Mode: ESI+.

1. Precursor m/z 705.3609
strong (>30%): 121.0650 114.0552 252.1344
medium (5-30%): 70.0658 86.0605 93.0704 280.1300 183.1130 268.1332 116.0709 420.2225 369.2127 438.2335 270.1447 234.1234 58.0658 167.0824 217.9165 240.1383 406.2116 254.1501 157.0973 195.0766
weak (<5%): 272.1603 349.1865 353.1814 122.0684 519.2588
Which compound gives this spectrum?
[M+H]+ of C37H48N6O8; a weak lead is Antibiotic A-54556B, CC=CC=CC=CC(=O)NC(Cc1ccccc1)C(=O)NC1COC(=O)C2CCCN2C(=O)C(C)NC(=O)C(C)N(C)C(=O)C2CCCN2C1=O or something close to it. Likely class: Peptidomimetics. Estimated probability 0.70. tR 9.4 min.
Assigned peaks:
420.2225 = C17H32N4O8+•
349.1865 = C16H29O8+
280.1300 = C13H18N3O4+
272.1603 = C12H22N3O4+
270.1447 = C12H20N3O4+
268.1332 = C17H18NO2+
254.1501 = C12H20N3O3+
252.1344 = C12H18N3O3+
240.1383 = C16H18NO+
234.1234 = C12H16N3O2+
195.0766 = C9H11N2O3+
183.1130 = C9H15N2O2+
167.0824 = C8H11N2O2+
157.0973 = C7H13N2O2+
121.0650 = C8H9O+
116.0709 = C5H10NO2+
114.0552 = C5H8NO2+
93.0704 = C7H9+
86.0605 = C4H8NO+
70.0658 = C4H8N+
58.0658 = C3H8N+
Candidates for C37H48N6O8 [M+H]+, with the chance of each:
Antibiotic A-54556B, CC=CC=CC=CC(=O)NC(Cc1ccccc1)C(=O)NC1COC(=O)C2CCCN2C(=O)C(C)NC(=O)C(C)N(C)C(=O)C2CCCN2C1=O, p=70%
none of these, p=30%

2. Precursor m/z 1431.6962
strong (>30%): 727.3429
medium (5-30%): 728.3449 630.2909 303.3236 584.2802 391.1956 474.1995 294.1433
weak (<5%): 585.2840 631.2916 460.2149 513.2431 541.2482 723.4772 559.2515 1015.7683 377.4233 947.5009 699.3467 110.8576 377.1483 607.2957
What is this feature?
Best ion formula, uncertain: C74H96N12NaO16+. This ion alone may not settle the call. Much of the strong signal is not assigned to this ion. tR 9.4 min.

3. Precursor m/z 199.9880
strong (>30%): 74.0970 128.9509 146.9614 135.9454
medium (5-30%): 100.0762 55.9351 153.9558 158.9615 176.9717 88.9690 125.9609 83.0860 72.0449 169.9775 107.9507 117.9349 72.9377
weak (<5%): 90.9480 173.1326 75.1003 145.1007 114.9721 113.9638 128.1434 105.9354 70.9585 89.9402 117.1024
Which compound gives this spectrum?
Likely inorganic or metal-containing ion. Estimated probability 0.80. tR 9.4 min.

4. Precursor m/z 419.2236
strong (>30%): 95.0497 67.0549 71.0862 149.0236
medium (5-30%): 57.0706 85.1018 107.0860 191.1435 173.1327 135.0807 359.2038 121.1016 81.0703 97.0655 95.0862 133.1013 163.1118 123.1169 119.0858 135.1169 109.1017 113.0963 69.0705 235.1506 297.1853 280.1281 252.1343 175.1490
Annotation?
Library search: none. Formula: undetermined. Neutral losses: C2H4O2 to 359.2038. Small ions: 173.1327 C13H17+, 163.1118 C11H15O+, 135.1169 C10H15+, 135.0807 C9H11O+, 133.1013 C10H13+, 123.1169 C9H15+, 121.1016 C9H13+, 119.0858 C9H11+, 113.0963 C7H13O+, 109.1017 C8H13+, 107.0860 C8H11+, 95.0862 C7H11+, 95.0497 C6H7O+, 85.1018 C6H13+, 81.0703 C6H9+. tR 9.3 min.

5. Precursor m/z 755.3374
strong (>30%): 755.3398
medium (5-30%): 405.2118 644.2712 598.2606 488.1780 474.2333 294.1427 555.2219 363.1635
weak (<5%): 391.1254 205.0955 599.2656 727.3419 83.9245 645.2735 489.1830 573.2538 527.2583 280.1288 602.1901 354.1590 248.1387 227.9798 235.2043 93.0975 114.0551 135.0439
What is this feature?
Likely formula C38H48N6O9 ([M+Na]+, ion C38H48N6NaO9+). Estimated probability 0.71. tR 9.3 min.
Assigned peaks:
755.3398 = precursor
602.1901 = C30H28N5O9+
598.2606 = C28H39N4NaO9+•
573.2538 = C26H38N4NaO9+
488.1780 = C22H26N5O8+
474.2333 = C21H33N5NaO6+
391.1254 = C17H19N4O7+
354.1590 = C21H21N3NaO+
294.1427 = C12H21N3NaO4+
235.2043 = C14H28NaO+
205.0955 = C9H14N2NaO2+
135.0439 = C8H7O2+
114.0551 = C5H8NO2+

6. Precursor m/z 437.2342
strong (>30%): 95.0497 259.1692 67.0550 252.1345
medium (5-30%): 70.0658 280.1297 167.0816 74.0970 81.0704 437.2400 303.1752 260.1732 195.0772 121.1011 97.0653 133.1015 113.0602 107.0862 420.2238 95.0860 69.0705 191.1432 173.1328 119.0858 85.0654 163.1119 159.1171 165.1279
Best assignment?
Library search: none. Formula: undetermined. Small ions: 173.1328 C13H17+, 167.0816 C8H11N2O2+, 165.1279 C11H17O+, 163.1119 C11H15O+, 159.1171 C12H15+, 133.1015 C10H13+, 121.1011 C9H13+, 119.0858 C9H11+, 113.0602 C6H9O2+, 107.0862 C8H11+, 97.0653 C6H9O+, 95.0860 C7H11+, 95.0497 C6H7O+, 85.0654 C5H9O+, 81.0704 C6H9+, 74.0970 C4H12N+, 69.0705 C5H9+. tR 9.3 min.

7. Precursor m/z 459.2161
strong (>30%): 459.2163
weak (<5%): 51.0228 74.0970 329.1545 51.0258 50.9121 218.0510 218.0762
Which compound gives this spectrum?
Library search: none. Candidate ion formulas, none certain: C21H35N2O7S+, score 0.29. Small ions: 74.0970 C4H12N+, 51.0228 C4H3+. tR 9.3 min.

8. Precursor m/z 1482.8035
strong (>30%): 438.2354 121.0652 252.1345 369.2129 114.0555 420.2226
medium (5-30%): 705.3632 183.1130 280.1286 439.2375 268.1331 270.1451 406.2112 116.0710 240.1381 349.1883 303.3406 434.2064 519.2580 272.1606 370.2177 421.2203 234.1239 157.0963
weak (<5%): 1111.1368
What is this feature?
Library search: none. Formula: undetermined. Small ions: 121.0652 C8H9O+, 116.0710 C5H10NO2+, 114.0555 C5H8NO2+. tR 9.4 min.

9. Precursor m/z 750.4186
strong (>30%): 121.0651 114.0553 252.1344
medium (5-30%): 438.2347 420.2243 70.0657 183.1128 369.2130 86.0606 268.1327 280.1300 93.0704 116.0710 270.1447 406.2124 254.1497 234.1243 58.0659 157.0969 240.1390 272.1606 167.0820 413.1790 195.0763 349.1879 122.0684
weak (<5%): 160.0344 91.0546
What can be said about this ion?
Best ion formula, uncertain: C39H56N7O8+. Estimated probability 0.69. tR 9.4 min.
Assigned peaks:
438.2347 = C20H32N5O6+
420.2243 = C20H30N5O5+
413.1790 = C16H25N6O7+
406.2124 = C24H28N3O3+
349.1879 = C17H25N4O4+
280.1300 = C13H18N3O4+
272.1606 = C12H22N3O4+
270.1447 = C12H20N3O4+
268.1327 = C15H16N4O+•
254.1497 = C12H20N3O3+
252.1344 = C12H18N3O3+
240.1390 = C16H18NO+
234.1243 = C12H16N3O2+
195.0763 = C9H11N2O3+
183.1128 = C9H15N2O2+
167.0820 = C8H11N2O2+
157.0969 = C7H13N2O2+
121.0651 = C8H9O+
116.0710 = C5H10NO2+
114.0553 = C5H8NO2+
93.0704 = C7H9+
91.0546 = C7H7+
86.0606 = C4H8NO+
70.0657 = C4H8N+
58.0659 = C3H8N+

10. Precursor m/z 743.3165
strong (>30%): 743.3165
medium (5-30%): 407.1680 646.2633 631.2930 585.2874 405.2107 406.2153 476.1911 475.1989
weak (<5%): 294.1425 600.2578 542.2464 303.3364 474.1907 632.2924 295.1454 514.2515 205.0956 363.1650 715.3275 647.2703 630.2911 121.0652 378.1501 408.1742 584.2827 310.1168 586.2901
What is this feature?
Best ion formula, uncertain: C37H48KN6O8+. This ion alone may not settle the call. Estimated probability 0.73. tR 9.4 min.
Assigned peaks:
743.3165 = precursor
646.2633 = C32H41KN5O7+ (C5H7NO lost)
600.2578 = C31H39KN5O5+
476.1911 = C20H31KN5O6+
475.1989 = C26H27N4O5+
407.1680 = C17H23N6O6+
406.2153 = C24H33KNO2+
378.1501 = C26H20NO2+
363.1650 = C12H28KN4O6+
310.1168 = C12H21KN3O4+
295.1454 = C18H19N2O2+
121.0652 = C8H9O+

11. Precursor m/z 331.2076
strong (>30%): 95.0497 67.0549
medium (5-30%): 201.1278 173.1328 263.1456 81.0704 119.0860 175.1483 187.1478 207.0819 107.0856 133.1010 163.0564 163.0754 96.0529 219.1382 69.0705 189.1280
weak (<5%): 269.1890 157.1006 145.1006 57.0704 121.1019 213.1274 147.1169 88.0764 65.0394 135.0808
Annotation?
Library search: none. Formula: undetermined. Neutral losses: C5H8 to 263.1456. Small ions: 173.1328 C13H17+, 133.1010 C10H13+, 119.0860 C9H11+, 107.0856 C8H11+, 95.0497 C6H7O+, 81.0704 C6H9+, 69.0705 C5H9+. tR 9.3 min.

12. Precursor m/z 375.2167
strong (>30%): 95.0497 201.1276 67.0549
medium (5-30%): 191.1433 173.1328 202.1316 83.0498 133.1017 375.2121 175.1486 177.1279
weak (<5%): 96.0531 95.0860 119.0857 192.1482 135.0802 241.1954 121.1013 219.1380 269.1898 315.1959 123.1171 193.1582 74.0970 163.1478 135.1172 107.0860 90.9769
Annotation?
[M+H-2H2O]+ of C22H34O7; probably Forskolin, C=CC1(C)CC(=O)C2(O)C(C)(O1)C(OC(C)=O)C(O)C1C(C)(C)CCC(O)C12C or a near isomer. Likely class: Prenol lipids. Estimated probability 0.72. tR 9.3 min.
Assigned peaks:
201.1276 = C14H17O+
191.1433 = C13H19O+
177.1279 = C12H17O+
175.1486 = C13H19+
173.1328 = C13H17+
133.1017 = C10H13+
119.0857 = C9H11+
95.0860 = C7H11+
95.0497 = C6H7O+
83.0498 = C5H7O+
67.0549 = C5H7+
Candidates, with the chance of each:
Forskolin, C=CC1(C)CC(=O)C2(O)C(C)(O1)C(OC(C)=O)C(O)C1C(C)(C)CCC(O)C12C as [M+H-2H2O]+, p=38%
C=CC1(C)CC(=O)C2(O)C(C)(O1)C(OC(C)=O)C=C1C(C)(C)CCC(O)C12C as [M+H-H2O]+, p=14%
Isoforskolin, C=CC1(C)CC(=O)C2(O)C(C)(O1)C(O)C(OC(C)=O)C1C(C)(C)CCC(O)C12C as [M+H-2H2O]+, p=11%
none of these, p=37%

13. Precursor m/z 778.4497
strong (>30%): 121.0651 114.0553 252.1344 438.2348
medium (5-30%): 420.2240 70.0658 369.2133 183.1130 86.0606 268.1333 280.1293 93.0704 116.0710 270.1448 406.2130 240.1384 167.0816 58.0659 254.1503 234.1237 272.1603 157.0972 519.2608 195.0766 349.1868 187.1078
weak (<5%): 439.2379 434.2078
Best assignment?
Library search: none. Formula: undetermined. Small ions: 167.0816 C8H11N2O2+, 157.0972 C7H13N2O2+, 121.0651 C8H9O+, 116.0710 C5H10NO2+, 114.0553 C5H8NO2+, 93.0704 C7H9+, 86.0606 C4H8NO+. tR 9.3 min.

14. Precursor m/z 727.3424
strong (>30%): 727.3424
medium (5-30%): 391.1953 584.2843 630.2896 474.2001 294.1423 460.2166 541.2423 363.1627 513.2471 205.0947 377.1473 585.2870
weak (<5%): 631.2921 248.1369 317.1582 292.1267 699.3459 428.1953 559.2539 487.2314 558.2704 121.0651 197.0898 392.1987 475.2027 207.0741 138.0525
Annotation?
[M+Na]+ of C37H48N6O8; a weak lead is Antibiotic A-54556B, CC=CC=CC=CC(=O)NC(Cc1ccccc1)C(=O)NC1COC(=O)C2CCCN2C(=O)C(C)NC(=O)C(C)N(C)C(=O)C2CCCN2C1=O or something close to it. Likely class: Peptidomimetics. Estimated probability 0.62. tR 9.3 min.
Assigned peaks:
727.3424 = precursor
630.2896 = C32H41N5NaO7+ (C5H7NO lost)
584.2843 = C31H39N5NaO5+
558.2704 = C29H37N5NaO5+
460.2166 = C20H31N5NaO6+
428.1953 = C24H27N3NaO3+
363.1627 = C12H23N6O7+
248.1369 = C11H19N3NaO2+
207.0741 = C8H12N2NaO3+
205.0947 = C9H14N2NaO2+
197.0898 = C7H14N2NaO3+
138.0525 = C5H9NNaO2+
121.0651 = C8H9O+
Candidates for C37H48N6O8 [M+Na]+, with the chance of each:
Antibiotic A-54556B, CC=CC=CC=CC(=O)NC(Cc1ccccc1)C(=O)NC1COC(=O)C2CCCN2C(=O)C(C)NC(=O)C(C)N(C)C(=O)C2CCCN2C1=O, p=62%
none of these, p=38%

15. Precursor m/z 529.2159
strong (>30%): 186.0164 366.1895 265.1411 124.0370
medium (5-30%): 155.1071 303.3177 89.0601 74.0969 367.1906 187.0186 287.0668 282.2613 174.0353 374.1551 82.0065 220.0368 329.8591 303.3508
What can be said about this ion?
[M+Na]+ of C25H34N2O9; a weak lead is Antimycin A4a, CCCCC1C(=O)OC(C)C(NC(=O)c2cccc(NC=O)c2O)C(=O)OC(C)C1OC(=O)C(C)C or something close to it. Likely class: Benzene and substituted derivatives. Estimated probability 0.52. tR 9.3 min.
Assigned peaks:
366.1895 = C17H29NNaO6+
287.0668 = C14H11N2O5+
265.1411 = C13H22NaO4+
220.0368 = C12H7NNaO2+
186.0164 = C8H5NNaO3+
155.1071 = C9H15O2+
124.0370 = C4H7NNaO2+
89.0601 = C4H9O2+
74.0969 = C4H12N+
Candidates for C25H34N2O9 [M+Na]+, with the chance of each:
Antimycin A4a, CCCCC1C(=O)OC(C)C(NC(=O)c2cccc(NC=O)c2O)C(=O)OC(C)C1OC(=O)C(C)C, p=19%
Antimycin A4, CCCCC1C(=O)OC(C)C(NC(=O)c2cccc(NC=O)c2O)C(=O)OC(C)C1OC(=O)CCC, p=18%
CCCCC1C(=O)OC(C)C(NC(=O)c2cccc(NC=O)c2O)C(=O)OCC1OC(=O)CC(C)C, p=3%
none of these, p=60%

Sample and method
Instrument: Q Exactive HF
Preparation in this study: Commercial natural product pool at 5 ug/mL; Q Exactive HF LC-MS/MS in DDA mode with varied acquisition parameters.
Dose: 5 ug/mL
Material: commercial natural products pool
Method: DDA, isolation window setting 3
Dataset: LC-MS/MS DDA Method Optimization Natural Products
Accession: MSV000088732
